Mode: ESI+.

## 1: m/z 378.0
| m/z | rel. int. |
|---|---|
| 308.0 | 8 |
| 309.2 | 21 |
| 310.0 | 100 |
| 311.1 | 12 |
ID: Likely inorganic or metal-containing ion. This scan alone may not settle the call. Eluted at 30.3 min. Energy setting: 35.

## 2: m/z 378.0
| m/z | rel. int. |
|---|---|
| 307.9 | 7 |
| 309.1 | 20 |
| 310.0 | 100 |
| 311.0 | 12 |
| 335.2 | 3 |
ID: Likely inorganic or metal-containing ion. This scan alone may not settle the call. Eluted at 30.3 min. Energy setting: 35.

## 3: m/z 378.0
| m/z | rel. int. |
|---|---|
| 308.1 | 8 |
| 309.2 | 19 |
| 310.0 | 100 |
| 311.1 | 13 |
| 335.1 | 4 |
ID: Likely inorganic or metal-containing ion. This scan alone may not settle the call. Eluted at 30.4 min. Energy setting: 35.

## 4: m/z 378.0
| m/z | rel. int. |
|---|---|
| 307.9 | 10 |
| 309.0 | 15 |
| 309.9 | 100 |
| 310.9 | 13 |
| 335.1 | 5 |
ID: Likely inorganic or metal-containing ion. Eluted at 30.4 min. Energy setting: 35.

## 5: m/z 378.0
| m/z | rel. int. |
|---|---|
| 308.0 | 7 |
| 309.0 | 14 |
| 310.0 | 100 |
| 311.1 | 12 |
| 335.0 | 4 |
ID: Likely inorganic or metal-containing ion. Eluted at 30.4 min. Energy setting: 35.

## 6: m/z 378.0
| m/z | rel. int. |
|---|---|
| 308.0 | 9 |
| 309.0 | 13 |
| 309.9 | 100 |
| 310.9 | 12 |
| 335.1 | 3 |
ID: Likely inorganic or metal-containing ion. This scan alone may not settle the call. Eluted at 30.4 min. Energy setting: 35.

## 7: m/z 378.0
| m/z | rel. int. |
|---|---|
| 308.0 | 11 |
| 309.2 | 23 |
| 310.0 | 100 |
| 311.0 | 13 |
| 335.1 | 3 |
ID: Likely inorganic or metal-containing ion. This scan alone may not settle the call. Eluted at 30.4 min. Energy setting: 35.

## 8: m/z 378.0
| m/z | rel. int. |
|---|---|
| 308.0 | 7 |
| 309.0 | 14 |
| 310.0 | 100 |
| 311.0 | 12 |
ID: Likely inorganic or metal-containing ion. This scan alone may not settle the call. Eluted at 30.4 min. Energy setting: 35.

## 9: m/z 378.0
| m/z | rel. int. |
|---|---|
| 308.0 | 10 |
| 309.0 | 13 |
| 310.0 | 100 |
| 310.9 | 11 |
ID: Likely inorganic or metal-containing ion. This scan alone may not settle the call. Eluted at 30.4 min. Energy setting: 35.

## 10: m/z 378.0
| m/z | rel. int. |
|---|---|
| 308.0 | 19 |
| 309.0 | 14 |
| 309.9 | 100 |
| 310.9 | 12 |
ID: Likely inorganic or metal-containing ion. Eluted at 30.5 min. Energy setting: 35.

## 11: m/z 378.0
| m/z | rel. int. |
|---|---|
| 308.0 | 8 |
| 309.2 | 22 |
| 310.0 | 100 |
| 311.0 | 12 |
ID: Likely inorganic or metal-containing ion. This scan alone may not settle the call. Eluted at 30.5 min. Energy setting: 35.

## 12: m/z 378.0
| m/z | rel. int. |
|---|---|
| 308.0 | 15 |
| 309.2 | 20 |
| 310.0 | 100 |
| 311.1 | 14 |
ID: Likely inorganic or metal-containing ion. This scan alone may not settle the call. Eluted at 30.5 min. Energy setting: 35.

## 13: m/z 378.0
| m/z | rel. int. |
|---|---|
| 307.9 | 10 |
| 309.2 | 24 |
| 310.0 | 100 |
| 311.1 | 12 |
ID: Likely inorganic or metal-containing ion. This scan alone may not settle the call. Eluted at 30.5 min. Energy setting: 35.

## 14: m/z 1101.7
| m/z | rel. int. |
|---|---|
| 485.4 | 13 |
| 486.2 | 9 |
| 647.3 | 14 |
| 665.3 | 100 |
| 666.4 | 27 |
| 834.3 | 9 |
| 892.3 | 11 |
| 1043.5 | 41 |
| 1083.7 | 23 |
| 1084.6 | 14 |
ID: [M+H]+ of C60H92N8O11; a weak lead is Aureobasidin A, CCC(C)C1NC(=O)C2CCCN2C(=O)C(Cc2ccccc2)N(C)C(=O)C(Cc2ccccc2)NC(=O)C(C(C)C)N(C)C(=O)C(C(C)CC)OC(=O)C(C(C)(C)O)N(C)C(=O)C(CC(C)C)NC(=O)C(C(C)C)N(C)C1=O or something close to it. This scan alone may not settle the call. Eluted at 30.5 min. Energy setting: 35.
Ranked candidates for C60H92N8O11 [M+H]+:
  52% Aureobasidin A, CCC(C)C1NC(=O)C2CCCN2C(=O)C(Cc2ccccc2)N(C)C(=O)C(Cc2ccccc2)NC(=O)C(C(C)C)N(C)C(=O)C(C(C)CC)OC(=O)C(C(C)(C)O)N(C)C(=O)C(CC(C)C)NC(=O)C(C(C)C)N(C)C1=O
  48% not listed

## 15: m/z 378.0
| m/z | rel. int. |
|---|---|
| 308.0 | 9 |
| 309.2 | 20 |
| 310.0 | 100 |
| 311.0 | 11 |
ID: Likely inorganic or metal-containing ion. This scan alone may not settle the call. Eluted at 30.6 min. Energy setting: 35.

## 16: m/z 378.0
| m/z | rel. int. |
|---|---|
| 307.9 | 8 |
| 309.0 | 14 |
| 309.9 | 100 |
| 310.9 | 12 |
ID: Likely inorganic or metal-containing ion. Eluted at 30.6 min. Energy setting: 35.

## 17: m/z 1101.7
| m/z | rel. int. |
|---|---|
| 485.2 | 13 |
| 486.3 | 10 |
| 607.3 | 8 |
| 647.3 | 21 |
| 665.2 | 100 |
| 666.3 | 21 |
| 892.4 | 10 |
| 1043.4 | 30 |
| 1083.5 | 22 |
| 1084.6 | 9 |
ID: [M+H]+ of C60H92N8O11; a weak lead is Aureobasidin A, CCC(C)C1NC(=O)C2CCCN2C(=O)C(Cc2ccccc2)N(C)C(=O)C(Cc2ccccc2)NC(=O)C(C(C)C)N(C)C(=O)C(C(C)CC)OC(=O)C(C(C)(C)O)N(C)C(=O)C(CC(C)C)NC(=O)C(C(C)C)N(C)C1=O or something close to it. Eluted at 30.6 min. Energy setting: 35.
Ranked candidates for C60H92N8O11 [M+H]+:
  56% Aureobasidin A, CCC(C)C1NC(=O)C2CCCN2C(=O)C(Cc2ccccc2)N(C)C(=O)C(Cc2ccccc2)NC(=O)C(C(C)C)N(C)C(=O)C(C(C)CC)OC(=O)C(C(C)(C)O)N(C)C(=O)C(CC(C)C)NC(=O)C(C(C)C)N(C)C1=O
  44% not listed

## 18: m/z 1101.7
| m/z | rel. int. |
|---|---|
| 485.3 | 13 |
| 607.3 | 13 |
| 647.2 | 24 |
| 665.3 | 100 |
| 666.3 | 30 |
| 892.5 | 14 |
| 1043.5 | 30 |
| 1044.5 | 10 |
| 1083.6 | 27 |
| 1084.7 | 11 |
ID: [M+H]+ of C60H92N8O11; a weak lead is Aureobasidin A, CCC(C)C1NC(=O)C2CCCN2C(=O)C(Cc2ccccc2)N(C)C(=O)C(Cc2ccccc2)NC(=O)C(C(C)C)N(C)C(=O)C(C(C)CC)OC(=O)C(C(C)(C)O)N(C)C(=O)C(CC(C)C)NC(=O)C(C(C)C)N(C)C1=O or something close to it. This scan alone may not settle the call. Eluted at 31.2 min. Energy setting: 35.
Ranked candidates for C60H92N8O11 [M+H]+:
  52% Aureobasidin A, CCC(C)C1NC(=O)C2CCCN2C(=O)C(Cc2ccccc2)N(C)C(=O)C(Cc2ccccc2)NC(=O)C(C(C)C)N(C)C(=O)C(C(C)CC)OC(=O)C(C(C)(C)O)N(C)C(=O)C(CC(C)C)NC(=O)C(C(C)C)N(C)C1=O
  3% CCC(C)C1OC(=O)C(C(C)(C)O)N(C)C(=O)C(CC(C)C)NC(=O)C(C(C)C)N(C)C(=O)C(CC(C)C)NC(=O)C2CCCN2C(=O)C(Cc2ccccc2)N(C)C(=O)C(Cc2ccccc2)NC(=O)C(C(C)C)N(C)C1=O
  45% not listed

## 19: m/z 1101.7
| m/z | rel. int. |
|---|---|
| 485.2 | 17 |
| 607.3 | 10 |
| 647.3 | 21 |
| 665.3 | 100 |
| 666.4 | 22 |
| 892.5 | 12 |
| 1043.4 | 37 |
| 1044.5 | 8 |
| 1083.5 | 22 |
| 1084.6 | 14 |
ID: [M+H]+ of C60H92N8O11; a weak lead is Aureobasidin A, CCC(C)C1NC(=O)C2CCCN2C(=O)C(Cc2ccccc2)N(C)C(=O)C(Cc2ccccc2)NC(=O)C(C(C)C)N(C)C(=O)C(C(C)CC)OC(=O)C(C(C)(C)O)N(C)C(=O)C(CC(C)C)NC(=O)C(C(C)C)N(C)C1=O or something close to it. This scan alone may not settle the call. Eluted at 31.2 min. Energy setting: 35.
Ranked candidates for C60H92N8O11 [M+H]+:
  52% Aureobasidin A, CCC(C)C1NC(=O)C2CCCN2C(=O)C(Cc2ccccc2)N(C)C(=O)C(Cc2ccccc2)NC(=O)C(C(C)C)N(C)C(=O)C(C(C)CC)OC(=O)C(C(C)(C)O)N(C)C(=O)C(CC(C)C)NC(=O)C(C(C)C)N(C)C1=O
  3% CCC(C)C1OC(=O)C(C(C)(C)O)N(C)C(=O)C(CC(C)C)NC(=O)C(C(C)C)N(C)C(=O)C(CC(C)C)NC(=O)C2CCCN2C(=O)C(Cc2ccccc2)N(C)C(=O)C(Cc2ccccc2)NC(=O)C(C(C)C)N(C)C1=O
  45% not listed

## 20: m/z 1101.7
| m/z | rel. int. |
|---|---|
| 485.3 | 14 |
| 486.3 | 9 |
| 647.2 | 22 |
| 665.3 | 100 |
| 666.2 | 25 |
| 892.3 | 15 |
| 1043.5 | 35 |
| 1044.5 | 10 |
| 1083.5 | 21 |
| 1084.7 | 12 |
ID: [M+H]+ of C60H92N8O11; a weak lead is Aureobasidin A, CCC(C)C1NC(=O)C2CCCN2C(=O)C(Cc2ccccc2)N(C)C(=O)C(Cc2ccccc2)NC(=O)C(C(C)C)N(C)C(=O)C(C(C)CC)OC(=O)C(C(C)(C)O)N(C)C(=O)C(CC(C)C)NC(=O)C(C(C)C)N(C)C1=O or something close to it. This scan alone may not settle the call. The spectrum may be mixed. Eluted at 31.4 min. Energy setting: 35.
Ranked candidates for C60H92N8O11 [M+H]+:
  52% Aureobasidin A, CCC(C)C1NC(=O)C2CCCN2C(=O)C(Cc2ccccc2)N(C)C(=O)C(Cc2ccccc2)NC(=O)C(C(C)C)N(C)C(=O)C(C(C)CC)OC(=O)C(C(C)(C)O)N(C)C(=O)C(CC(C)C)NC(=O)C(C(C)C)N(C)C1=O
  3% CCC(C)C1OC(=O)C(C(C)(C)O)N(C)C(=O)C(CC(C)C)NC(=O)C(C(C)C)N(C)C(=O)C(CC(C)C)NC(=O)C2CCCN2C(=O)C(Cc2ccccc2)N(C)C(=O)C(Cc2ccccc2)NC(=O)C(C(C)C)N(C)C1=O
  45% not listed

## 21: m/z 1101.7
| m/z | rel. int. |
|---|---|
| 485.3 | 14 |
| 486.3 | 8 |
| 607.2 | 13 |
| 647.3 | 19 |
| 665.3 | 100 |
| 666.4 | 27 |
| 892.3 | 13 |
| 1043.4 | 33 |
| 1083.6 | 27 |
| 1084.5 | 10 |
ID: [M+H]+ of C60H92N8O11; a weak lead is Aureobasidin A, CCC(C)C1NC(=O)C2CCCN2C(=O)C(Cc2ccccc2)N(C)C(=O)C(Cc2ccccc2)NC(=O)C(C(C)C)N(C)C(=O)C(C(C)CC)OC(=O)C(C(C)(C)O)N(C)C(=O)C(CC(C)C)NC(=O)C(C(C)C)N(C)C1=O or something close to it. Eluted at 31.5 min. Energy setting: 35.
Ranked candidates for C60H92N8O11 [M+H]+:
  56% Aureobasidin A, CCC(C)C1NC(=O)C2CCCN2C(=O)C(Cc2ccccc2)N(C)C(=O)C(Cc2ccccc2)NC(=O)C(C(C)C)N(C)C(=O)C(C(C)CC)OC(=O)C(C(C)(C)O)N(C)C(=O)C(CC(C)C)NC(=O)C(C(C)C)N(C)C1=O
  4% CCC(C)C1OC(=O)C(C(C)(C)O)N(C)C(=O)C(CC(C)C)NC(=O)C(C(C)C)N(C)C(=O)C(CC(C)C)NC(=O)C2CCCN2C(=O)C(Cc2ccccc2)N(C)C(=O)C(Cc2ccccc2)NC(=O)C(C(C)C)N(C)C1=O
  40% not listed

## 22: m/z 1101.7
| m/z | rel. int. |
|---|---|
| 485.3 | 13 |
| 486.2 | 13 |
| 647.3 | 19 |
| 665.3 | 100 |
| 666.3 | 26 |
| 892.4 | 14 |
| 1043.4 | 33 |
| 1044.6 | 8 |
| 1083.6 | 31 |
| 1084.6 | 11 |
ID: [M+H]+ of C60H92N8O11; a weak lead is Aureobasidin A, CCC(C)C1NC(=O)C2CCCN2C(=O)C(Cc2ccccc2)N(C)C(=O)C(Cc2ccccc2)NC(=O)C(C(C)C)N(C)C(=O)C(C(C)CC)OC(=O)C(C(C)(C)O)N(C)C(=O)C(CC(C)C)NC(=O)C(C(C)C)N(C)C1=O or something close to it. Eluted at 31.5 min. Energy setting: 35.
Ranked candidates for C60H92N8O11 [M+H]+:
  56% Aureobasidin A, CCC(C)C1NC(=O)C2CCCN2C(=O)C(Cc2ccccc2)N(C)C(=O)C(Cc2ccccc2)NC(=O)C(C(C)C)N(C)C(=O)C(C(C)CC)OC(=O)C(C(C)(C)O)N(C)C(=O)C(CC(C)C)NC(=O)C(C(C)C)N(C)C1=O
  44% not listed

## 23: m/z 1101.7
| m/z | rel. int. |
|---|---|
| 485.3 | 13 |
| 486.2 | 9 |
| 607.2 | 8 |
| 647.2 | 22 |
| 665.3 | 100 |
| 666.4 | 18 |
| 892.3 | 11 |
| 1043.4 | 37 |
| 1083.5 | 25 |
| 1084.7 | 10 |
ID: [M+H]+ of C60H92N8O11; a weak lead is Aureobasidin A, CCC(C)C1NC(=O)C2CCCN2C(=O)C(Cc2ccccc2)N(C)C(=O)C(Cc2ccccc2)NC(=O)C(C(C)C)N(C)C(=O)C(C(C)CC)OC(=O)C(C(C)(C)O)N(C)C(=O)C(CC(C)C)NC(=O)C(C(C)C)N(C)C1=O or something close to it. This scan alone may not settle the call. Eluted at 31.5 min. Energy setting: 35.
Ranked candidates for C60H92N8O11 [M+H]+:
  52% Aureobasidin A, CCC(C)C1NC(=O)C2CCCN2C(=O)C(Cc2ccccc2)N(C)C(=O)C(Cc2ccccc2)NC(=O)C(C(C)C)N(C)C(=O)C(C(C)CC)OC(=O)C(C(C)(C)O)N(C)C(=O)C(CC(C)C)NC(=O)C(C(C)C)N(C)C1=O
  3% CCC(C)C1OC(=O)C(C(C)(C)O)N(C)C(=O)C(CC(C)C)NC(=O)C(C(C)C)N(C)C(=O)C(CC(C)C)NC(=O)C2CCCN2C(=O)C(Cc2ccccc2)N(C)C(=O)C(Cc2ccccc2)NC(=O)C(C(C)C)N(C)C1=O
  45% not listed

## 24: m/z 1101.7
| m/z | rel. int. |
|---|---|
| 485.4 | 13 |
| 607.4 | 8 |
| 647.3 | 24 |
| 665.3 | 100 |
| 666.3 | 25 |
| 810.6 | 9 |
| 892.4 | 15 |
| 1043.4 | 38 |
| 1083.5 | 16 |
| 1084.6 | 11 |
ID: [M+H]+ of C60H92N8O11; a weak lead is Aureobasidin A, CCC(C)C1NC(=O)C2CCCN2C(=O)C(Cc2ccccc2)N(C)C(=O)C(Cc2ccccc2)NC(=O)C(C(C)C)N(C)C(=O)C(C(C)CC)OC(=O)C(C(C)(C)O)N(C)C(=O)C(CC(C)C)NC(=O)C(C(C)C)N(C)C1=O or something close to it. This scan alone may not settle the call. Eluted at 31.5 min. Energy setting: 35.
Ranked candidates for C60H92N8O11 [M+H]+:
  52% Aureobasidin A, CCC(C)C1NC(=O)C2CCCN2C(=O)C(Cc2ccccc2)N(C)C(=O)C(Cc2ccccc2)NC(=O)C(C(C)C)N(C)C(=O)C(C(C)CC)OC(=O)C(C(C)(C)O)N(C)C(=O)C(CC(C)C)NC(=O)C(C(C)C)N(C)C1=O
  3% CCC(C)C1OC(=O)C(C(C)(C)O)N(C)C(=O)C(CC(C)C)NC(=O)C(C(C)C)N(C)C(=O)C(CC(C)C)NC(=O)C2CCCN2C(=O)C(Cc2ccccc2)N(C)C(=O)C(Cc2ccccc2)NC(=O)C(C(C)C)N(C)C1=O
  45% not listed

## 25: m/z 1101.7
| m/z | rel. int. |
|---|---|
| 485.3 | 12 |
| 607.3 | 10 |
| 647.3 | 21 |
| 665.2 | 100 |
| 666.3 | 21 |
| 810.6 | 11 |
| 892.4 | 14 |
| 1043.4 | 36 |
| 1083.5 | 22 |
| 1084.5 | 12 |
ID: [M+H]+ of C60H92N8O11; a weak lead is Aureobasidin A, CCC(C)C1NC(=O)C2CCCN2C(=O)C(Cc2ccccc2)N(C)C(=O)C(Cc2ccccc2)NC(=O)C(C(C)C)N(C)C(=O)C(C(C)CC)OC(=O)C(C(C)(C)O)N(C)C(=O)C(CC(C)C)NC(=O)C(C(C)C)N(C)C1=O or something close to it. This scan alone may not settle the call. Eluted at 31.6 min. Energy setting: 35.
Ranked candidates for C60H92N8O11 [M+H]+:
  52% Aureobasidin A, CCC(C)C1NC(=O)C2CCCN2C(=O)C(Cc2ccccc2)N(C)C(=O)C(Cc2ccccc2)NC(=O)C(C(C)C)N(C)C(=O)C(C(C)CC)OC(=O)C(C(C)(C)O)N(C)C(=O)C(CC(C)C)NC(=O)C(C(C)C)N(C)C1=O
  3% CCC(C)C1OC(=O)C(C(C)(C)O)N(C)C(=O)C(CC(C)C)NC(=O)C(C(C)C)N(C)C(=O)C(CC(C)C)NC(=O)C2CCCN2C(=O)C(Cc2ccccc2)N(C)C(=O)C(Cc2ccccc2)NC(=O)C(C(C)C)N(C)C1=O
  45% not listed

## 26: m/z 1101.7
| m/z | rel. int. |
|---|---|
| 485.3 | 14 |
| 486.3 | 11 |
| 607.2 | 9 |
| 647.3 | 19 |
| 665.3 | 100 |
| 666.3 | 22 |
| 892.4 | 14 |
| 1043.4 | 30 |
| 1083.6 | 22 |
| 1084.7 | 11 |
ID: [M+H]+ of C60H92N8O11; a weak lead is Aureobasidin A, CCC(C)C1NC(=O)C2CCCN2C(=O)C(Cc2ccccc2)N(C)C(=O)C(Cc2ccccc2)NC(=O)C(C(C)C)N(C)C(=O)C(C(C)CC)OC(=O)C(C(C)(C)O)N(C)C(=O)C(CC(C)C)NC(=O)C(C(C)C)N(C)C1=O or something close to it. This scan alone may not settle the call. Eluted at 31.6 min. Energy setting: 35.
Ranked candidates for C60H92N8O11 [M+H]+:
  52% Aureobasidin A, CCC(C)C1NC(=O)C2CCCN2C(=O)C(Cc2ccccc2)N(C)C(=O)C(Cc2ccccc2)NC(=O)C(C(C)C)N(C)C(=O)C(C(C)CC)OC(=O)C(C(C)(C)O)N(C)C(=O)C(CC(C)C)NC(=O)C(C(C)C)N(C)C1=O
  3% CCC(C)C1OC(=O)C(C(C)(C)O)N(C)C(=O)C(CC(C)C)NC(=O)C(C(C)C)N(C)C(=O)C(CC(C)C)NC(=O)C2CCCN2C(=O)C(Cc2ccccc2)N(C)C(=O)C(Cc2ccccc2)NC(=O)C(C(C)C)N(C)C1=O
  45% not listed

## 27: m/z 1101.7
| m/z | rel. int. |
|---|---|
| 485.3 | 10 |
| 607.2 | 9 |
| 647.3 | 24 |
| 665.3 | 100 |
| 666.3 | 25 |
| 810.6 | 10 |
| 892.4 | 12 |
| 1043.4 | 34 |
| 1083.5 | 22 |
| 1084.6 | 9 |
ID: [M+H]+ of C60H92N8O11; a weak lead is Aureobasidin A, CCC(C)C1NC(=O)C2CCCN2C(=O)C(Cc2ccccc2)N(C)C(=O)C(Cc2ccccc2)NC(=O)C(C(C)C)N(C)C(=O)C(C(C)CC)OC(=O)C(C(C)(C)O)N(C)C(=O)C(CC(C)C)NC(=O)C(C(C)C)N(C)C1=O or something close to it. This scan alone may not settle the call. Eluted at 31.6 min. Energy setting: 35.
Ranked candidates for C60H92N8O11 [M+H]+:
  52% Aureobasidin A, CCC(C)C1NC(=O)C2CCCN2C(=O)C(Cc2ccccc2)N(C)C(=O)C(Cc2ccccc2)NC(=O)C(C(C)C)N(C)C(=O)C(C(C)CC)OC(=O)C(C(C)(C)O)N(C)C(=O)C(CC(C)C)NC(=O)C(C(C)C)N(C)C1=O
  3% CCC(C)C1OC(=O)C(C(C)(C)O)N(C)C(=O)C(CC(C)C)NC(=O)C(C(C)C)N(C)C(=O)C(CC(C)C)NC(=O)C2CCCN2C(=O)C(Cc2ccccc2)N(C)C(=O)C(Cc2ccccc2)NC(=O)C(C(C)C)N(C)C1=O
  45% not listed

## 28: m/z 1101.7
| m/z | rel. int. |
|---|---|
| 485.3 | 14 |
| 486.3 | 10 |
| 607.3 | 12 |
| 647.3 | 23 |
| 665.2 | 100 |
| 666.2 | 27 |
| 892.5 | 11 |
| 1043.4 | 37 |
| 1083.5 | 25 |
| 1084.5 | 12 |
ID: [M+H]+ of C60H92N8O11; a weak lead is Aureobasidin A, CCC(C)C1NC(=O)C2CCCN2C(=O)C(Cc2ccccc2)N(C)C(=O)C(Cc2ccccc2)NC(=O)C(C(C)C)N(C)C(=O)C(C(C)CC)OC(=O)C(C(C)(C)O)N(C)C(=O)C(CC(C)C)NC(=O)C(C(C)C)N(C)C1=O or something close to it. Eluted at 31.6 min. Energy setting: 35.
Ranked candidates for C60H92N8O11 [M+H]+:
  32% Aureobasidin A, CCC(C)C1NC(=O)C2CCCN2C(=O)C(Cc2ccccc2)N(C)C(=O)C(Cc2ccccc2)NC(=O)C(C(C)C)N(C)C(=O)C(C(C)CC)OC(=O)C(C(C)(C)O)N(C)C(=O)C(CC(C)C)NC(=O)C(C(C)C)N(C)C1=O
  68% not listed

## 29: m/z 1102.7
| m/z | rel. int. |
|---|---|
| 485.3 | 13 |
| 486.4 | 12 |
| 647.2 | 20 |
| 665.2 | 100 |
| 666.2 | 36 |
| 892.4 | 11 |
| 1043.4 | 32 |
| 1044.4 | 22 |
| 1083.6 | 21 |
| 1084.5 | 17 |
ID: [M+H]+ of C60H92N8O11; a weak lead is Aureobasidin A, CCC(C)C1NC(=O)C2CCCN2C(=O)C(Cc2ccccc2)N(C)C(=O)C(Cc2ccccc2)NC(=O)C(C(C)C)N(C)C(=O)C(C(C)CC)OC(=O)C(C(C)(C)O)N(C)C(=O)C(CC(C)C)NC(=O)C(C(C)C)N(C)C1=O or something close to it. What was isolated is the M+1 isotope of that ion. Eluted at 31.6 min. Energy setting: 35.

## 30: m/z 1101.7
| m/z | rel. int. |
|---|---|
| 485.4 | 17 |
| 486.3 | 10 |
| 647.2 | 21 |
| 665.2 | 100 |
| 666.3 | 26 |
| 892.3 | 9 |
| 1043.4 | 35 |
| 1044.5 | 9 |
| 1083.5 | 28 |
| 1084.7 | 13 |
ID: [M+H]+ of C60H92N8O11; a weak lead is Aureobasidin A, CCC(C)C1NC(=O)C2CCCN2C(=O)C(Cc2ccccc2)N(C)C(=O)C(Cc2ccccc2)NC(=O)C(C(C)C)N(C)C(=O)C(C(C)CC)OC(=O)C(C(C)(C)O)N(C)C(=O)C(CC(C)C)NC(=O)C(C(C)C)N(C)C1=O or something close to it. This scan alone may not settle the call. Eluted at 31.6 min. Energy setting: 35.
Ranked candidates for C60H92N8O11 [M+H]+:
  52% Aureobasidin A, CCC(C)C1NC(=O)C2CCCN2C(=O)C(Cc2ccccc2)N(C)C(=O)C(Cc2ccccc2)NC(=O)C(C(C)C)N(C)C(=O)C(C(C)CC)OC(=O)C(C(C)(C)O)N(C)C(=O)C(CC(C)C)NC(=O)C(C(C)C)N(C)C1=O
  3% CCC(C)C1OC(=O)C(C(C)(C)O)N(C)C(=O)C(CC(C)C)NC(=O)C(C(C)C)N(C)C(=O)C(CC(C)C)NC(=O)C2CCCN2C(=O)C(Cc2ccccc2)N(C)C(=O)C(Cc2ccccc2)NC(=O)C(C(C)C)N(C)C1=O
  45% not listed

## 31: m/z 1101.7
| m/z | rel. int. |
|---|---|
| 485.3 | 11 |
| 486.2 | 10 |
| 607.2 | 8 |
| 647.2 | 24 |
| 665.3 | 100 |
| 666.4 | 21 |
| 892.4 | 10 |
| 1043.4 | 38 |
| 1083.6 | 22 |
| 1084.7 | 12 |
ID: [M+H]+ of C60H92N8O11; a weak lead is Aureobasidin A, CCC(C)C1NC(=O)C2CCCN2C(=O)C(Cc2ccccc2)N(C)C(=O)C(Cc2ccccc2)NC(=O)C(C(C)C)N(C)C(=O)C(C(C)CC)OC(=O)C(C(C)(C)O)N(C)C(=O)C(CC(C)C)NC(=O)C(C(C)C)N(C)C1=O or something close to it. This scan alone may not settle the call. Eluted at 31.7 min. Energy setting: 35.
Ranked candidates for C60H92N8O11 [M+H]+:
  52% Aureobasidin A, CCC(C)C1NC(=O)C2CCCN2C(=O)C(Cc2ccccc2)N(C)C(=O)C(Cc2ccccc2)NC(=O)C(C(C)C)N(C)C(=O)C(C(C)CC)OC(=O)C(C(C)(C)O)N(C)C(=O)C(CC(C)C)NC(=O)C(C(C)C)N(C)C1=O
  3% CCC(C)C1OC(=O)C(C(C)(C)O)N(C)C(=O)C(CC(C)C)NC(=O)C(C(C)C)N(C)C(=O)C(CC(C)C)NC(=O)C2CCCN2C(=O)C(Cc2ccccc2)N(C)C(=O)C(Cc2ccccc2)NC(=O)C(C(C)C)N(C)C1=O
  45% not listed

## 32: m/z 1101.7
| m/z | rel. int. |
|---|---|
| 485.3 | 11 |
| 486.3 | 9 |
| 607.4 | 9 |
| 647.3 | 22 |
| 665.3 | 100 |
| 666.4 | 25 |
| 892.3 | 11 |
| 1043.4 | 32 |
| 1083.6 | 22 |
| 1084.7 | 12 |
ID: [M+H]+ of C60H92N8O11; a weak lead is Aureobasidin A, CCC(C)C1NC(=O)C2CCCN2C(=O)C(Cc2ccccc2)N(C)C(=O)C(Cc2ccccc2)NC(=O)C(C(C)C)N(C)C(=O)C(C(C)CC)OC(=O)C(C(C)(C)O)N(C)C(=O)C(CC(C)C)NC(=O)C(C(C)C)N(C)C1=O or something close to it. This scan alone may not settle the call. Eluted at 31.7 min. Energy setting: 35.
Ranked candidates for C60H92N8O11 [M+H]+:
  52% Aureobasidin A, CCC(C)C1NC(=O)C2CCCN2C(=O)C(Cc2ccccc2)N(C)C(=O)C(Cc2ccccc2)NC(=O)C(C(C)C)N(C)C(=O)C(C(C)CC)OC(=O)C(C(C)(C)O)N(C)C(=O)C(CC(C)C)NC(=O)C(C(C)C)N(C)C1=O
  3% CCC(C)C1OC(=O)C(C(C)(C)O)N(C)C(=O)C(CC(C)C)NC(=O)C(C(C)C)N(C)C(=O)C(CC(C)C)NC(=O)C2CCCN2C(=O)C(Cc2ccccc2)N(C)C(=O)C(Cc2ccccc2)NC(=O)C(C(C)C)N(C)C1=O
  45% not listed

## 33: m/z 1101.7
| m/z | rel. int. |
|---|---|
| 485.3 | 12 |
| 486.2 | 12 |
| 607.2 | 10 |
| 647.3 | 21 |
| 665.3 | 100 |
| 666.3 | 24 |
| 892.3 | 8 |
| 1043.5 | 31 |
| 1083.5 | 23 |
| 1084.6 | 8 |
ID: [M+H]+ of C60H92N8O11; a weak lead is Aureobasidin A, CCC(C)C1NC(=O)C2CCCN2C(=O)C(Cc2ccccc2)N(C)C(=O)C(Cc2ccccc2)NC(=O)C(C(C)C)N(C)C(=O)C(C(C)CC)OC(=O)C(C(C)(C)O)N(C)C(=O)C(CC(C)C)NC(=O)C(C(C)C)N(C)C1=O or something close to it. This scan alone may not settle the call. Eluted at 31.7 min. Energy setting: 35.
Ranked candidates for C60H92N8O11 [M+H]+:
  52% Aureobasidin A, CCC(C)C1NC(=O)C2CCCN2C(=O)C(Cc2ccccc2)N(C)C(=O)C(Cc2ccccc2)NC(=O)C(C(C)C)N(C)C(=O)C(C(C)CC)OC(=O)C(C(C)(C)O)N(C)C(=O)C(CC(C)C)NC(=O)C(C(C)C)N(C)C1=O
  3% CCC(C)C1OC(=O)C(C(C)(C)O)N(C)C(=O)C(CC(C)C)NC(=O)C(C(C)C)N(C)C(=O)C(CC(C)C)NC(=O)C2CCCN2C(=O)C(Cc2ccccc2)N(C)C(=O)C(Cc2ccccc2)NC(=O)C(C(C)C)N(C)C1=O
  45% not listed

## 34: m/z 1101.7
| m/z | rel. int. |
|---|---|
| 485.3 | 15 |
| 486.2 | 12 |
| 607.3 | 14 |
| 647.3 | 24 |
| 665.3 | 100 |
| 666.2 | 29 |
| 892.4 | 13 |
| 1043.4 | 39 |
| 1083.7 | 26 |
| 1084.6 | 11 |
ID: [M+H]+ of C60H92N8O11; a weak lead is Aureobasidin A, CCC(C)C1NC(=O)C2CCCN2C(=O)C(Cc2ccccc2)N(C)C(=O)C(Cc2ccccc2)NC(=O)C(C(C)C)N(C)C(=O)C(C(C)CC)OC(=O)C(C(C)(C)O)N(C)C(=O)C(CC(C)C)NC(=O)C(C(C)C)N(C)C1=O or something close to it. This scan alone may not settle the call. Eluted at 31.7 min. Energy setting: 35.
Ranked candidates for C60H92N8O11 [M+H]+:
  52% Aureobasidin A, CCC(C)C1NC(=O)C2CCCN2C(=O)C(Cc2ccccc2)N(C)C(=O)C(Cc2ccccc2)NC(=O)C(C(C)C)N(C)C(=O)C(C(C)CC)OC(=O)C(C(C)(C)O)N(C)C(=O)C(CC(C)C)NC(=O)C(C(C)C)N(C)C1=O
  3% CCC(C)C1OC(=O)C(C(C)(C)O)N(C)C(=O)C(CC(C)C)NC(=O)C(C(C)C)N(C)C(=O)C(CC(C)C)NC(=O)C2CCCN2C(=O)C(Cc2ccccc2)N(C)C(=O)C(Cc2ccccc2)NC(=O)C(C(C)C)N(C)C1=O
  45% not listed

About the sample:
Listed for the study as a whole: Arabidopsis thaliana, blank sample
Mass spectrometer: LTQ-FT (Thermo Fisher Scientific)
This injection: organism: Arabidopsis thaliana; ecotype: Col-0; genotype: wild-type; tissue: leaf
Title: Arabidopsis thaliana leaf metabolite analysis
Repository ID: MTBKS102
